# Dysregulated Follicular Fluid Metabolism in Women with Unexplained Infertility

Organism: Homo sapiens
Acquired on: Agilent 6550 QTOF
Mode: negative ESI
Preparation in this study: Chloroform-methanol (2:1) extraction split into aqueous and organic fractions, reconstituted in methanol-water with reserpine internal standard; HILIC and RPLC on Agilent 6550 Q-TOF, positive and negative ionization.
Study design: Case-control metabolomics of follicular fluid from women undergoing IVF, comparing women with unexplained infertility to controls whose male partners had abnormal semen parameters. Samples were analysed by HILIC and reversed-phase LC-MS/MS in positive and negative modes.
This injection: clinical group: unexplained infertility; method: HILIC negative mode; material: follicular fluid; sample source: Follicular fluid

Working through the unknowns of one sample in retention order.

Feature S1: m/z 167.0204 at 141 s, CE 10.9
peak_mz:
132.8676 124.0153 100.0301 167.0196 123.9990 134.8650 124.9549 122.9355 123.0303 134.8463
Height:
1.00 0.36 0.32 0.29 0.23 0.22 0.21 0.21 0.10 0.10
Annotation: Losses from the precursor: HNCO to 124.0153, CO2 to 123.0303.

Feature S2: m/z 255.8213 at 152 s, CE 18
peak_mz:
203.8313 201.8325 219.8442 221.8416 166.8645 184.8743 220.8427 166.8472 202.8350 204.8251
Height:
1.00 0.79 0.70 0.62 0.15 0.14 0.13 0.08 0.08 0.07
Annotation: Likely inorganic or metal-containing ion.

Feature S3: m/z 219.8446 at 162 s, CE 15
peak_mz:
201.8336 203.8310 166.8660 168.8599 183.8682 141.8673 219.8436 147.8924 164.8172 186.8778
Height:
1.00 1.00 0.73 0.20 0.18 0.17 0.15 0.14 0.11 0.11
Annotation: Likely inorganic or metal-containing ion.

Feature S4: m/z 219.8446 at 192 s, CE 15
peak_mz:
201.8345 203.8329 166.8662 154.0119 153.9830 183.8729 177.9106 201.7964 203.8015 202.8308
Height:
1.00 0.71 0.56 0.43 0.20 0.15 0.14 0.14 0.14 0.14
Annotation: Likely inorganic or metal-containing ion. This scan alone may not settle the call.

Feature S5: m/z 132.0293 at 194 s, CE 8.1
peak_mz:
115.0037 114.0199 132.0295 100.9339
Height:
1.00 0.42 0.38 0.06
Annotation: [M-H]- of C4H7NO4, probably Aspartic acid, NC(CC(=O)O)C(=O)O.
Chance of each structure for C4H7NO4 [M-H]-: 0.75 Aspartic acid, NC(CC(=O)O)C(=O)O; 0.04 4-amino-2-hydroxy-4-oxobutanoic acid, NC(=O)CC(O)C(=O)O; 0.03 4,4-dihydroxyazetidine-2-carboxylic acid, O=C(O)C1CC(O)(O)N1; 0.18 none of these
Fragment ions: 132.0295: C4H6NO4- (precursor); 115.0037: C4H3O4-

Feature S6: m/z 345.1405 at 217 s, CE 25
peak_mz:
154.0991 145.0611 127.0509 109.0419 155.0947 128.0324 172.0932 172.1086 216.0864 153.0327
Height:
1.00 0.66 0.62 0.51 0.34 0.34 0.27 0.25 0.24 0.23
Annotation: Unassigned.

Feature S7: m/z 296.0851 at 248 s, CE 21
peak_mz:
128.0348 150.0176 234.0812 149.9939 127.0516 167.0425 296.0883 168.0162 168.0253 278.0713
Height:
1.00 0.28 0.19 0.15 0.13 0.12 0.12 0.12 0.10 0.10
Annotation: Tentatively gamma-Glutamylglutamine, NC(=O)CCC(NC(=O)CCC(N)C(=O)O)C(=O)O or a related isomer (C10H17N3O6, [M+Na-2H]-). Class: Carboxylic acids and derivatives. This ion alone may not settle the call.
Fragment ions: 167.0425: C5H8N2NaO3-; 150.0176: C7H4NO3-; 128.0348: C5H6NO3-

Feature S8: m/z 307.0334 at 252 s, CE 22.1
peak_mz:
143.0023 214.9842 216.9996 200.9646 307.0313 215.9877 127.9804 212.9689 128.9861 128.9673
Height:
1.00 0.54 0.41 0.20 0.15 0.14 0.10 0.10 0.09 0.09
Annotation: Tentative formulas, best first: C8H11N4O7S- 0.17.

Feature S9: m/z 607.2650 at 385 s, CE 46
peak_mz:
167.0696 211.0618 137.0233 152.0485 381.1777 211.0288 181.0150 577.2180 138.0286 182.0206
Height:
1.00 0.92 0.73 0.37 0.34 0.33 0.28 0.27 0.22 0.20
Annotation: Likely Reserpine, COC(=O)C1C2CC3c4[nH]c5cc(OC)ccc5c4CCN3CC2CC(OC(=O)c2cc(OC)c(OC)c(OC)c2)C1OC or a close isomer (C33H40N2O9, [M-H]-).
Chance of each structure for C33H40N2O9 [M-H]-: 0.24 Reserpine, COC(=O)C1C2CC3c4[nH]c5cc(OC)ccc5c4CCN3CC2CC(OC(=O)c2cc(OC)c(OC)c(OC)c2)C1OC; 0.16 Methoserpidine, COC(=O)C1C2CC3c4[nH]c5ccc(OC)cc5c4CCN3CC2CC(OC(=O)c2cc(OC)c(OC)c(OC)c2)C1OC; 0.04 COC(=O)C1C2CC3c4[nH]c5cc(CO)ccc5c4CCN3CC2CC(OC(=O)c2cc(OC)c(OC)c(OC)c2)C1OC; 0.56 none of these
Fragment ions: 381.1777: C22H25N2O4-; 211.0618: C13H9NO2-•; 182.0206: C8H6O5-•; 167.0696: C9H11O3-; 152.0485: C11H6N-; 137.0233: C7H5O3-

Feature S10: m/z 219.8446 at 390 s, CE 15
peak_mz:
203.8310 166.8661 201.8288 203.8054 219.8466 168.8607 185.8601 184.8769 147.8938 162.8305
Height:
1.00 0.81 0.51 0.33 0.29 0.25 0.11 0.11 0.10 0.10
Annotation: Likely inorganic or metal-containing ion.

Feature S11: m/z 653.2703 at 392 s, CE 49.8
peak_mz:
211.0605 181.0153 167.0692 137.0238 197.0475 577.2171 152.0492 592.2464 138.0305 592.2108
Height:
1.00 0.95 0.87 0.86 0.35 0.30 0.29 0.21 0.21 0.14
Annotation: Best ion formula, uncertain: C34H41N2O11-.
Fragment ions: 592.2108: C32H34NO10-; 577.2171: C31H33N2O9-; 211.0605: C10H11O5-; 197.0475: C12H7NO2-•; 167.0692: C9H11O3-; 152.0492: C11H6N-; 138.0305: C7H6O3-•; 137.0238: C7H5O3-

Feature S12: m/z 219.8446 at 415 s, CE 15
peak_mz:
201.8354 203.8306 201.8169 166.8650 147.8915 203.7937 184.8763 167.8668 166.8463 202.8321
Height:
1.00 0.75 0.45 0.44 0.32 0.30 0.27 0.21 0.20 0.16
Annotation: Likely inorganic or metal-containing ion. This scan alone may not settle the call.

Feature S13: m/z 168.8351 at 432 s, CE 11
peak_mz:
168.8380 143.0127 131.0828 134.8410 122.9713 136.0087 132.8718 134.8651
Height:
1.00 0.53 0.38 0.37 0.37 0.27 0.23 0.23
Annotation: Likely inorganic or metal-containing ion. This scan alone may not settle the call.

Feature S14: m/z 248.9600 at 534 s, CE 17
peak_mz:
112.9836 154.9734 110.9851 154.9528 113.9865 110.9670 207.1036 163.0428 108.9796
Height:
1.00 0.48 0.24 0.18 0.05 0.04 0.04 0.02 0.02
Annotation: Likely inorganic or metal-containing ion.

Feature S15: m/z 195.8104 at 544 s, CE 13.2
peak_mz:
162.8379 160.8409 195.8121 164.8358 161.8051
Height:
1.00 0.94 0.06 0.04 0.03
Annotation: Likely inorganic or metal-containing ion.
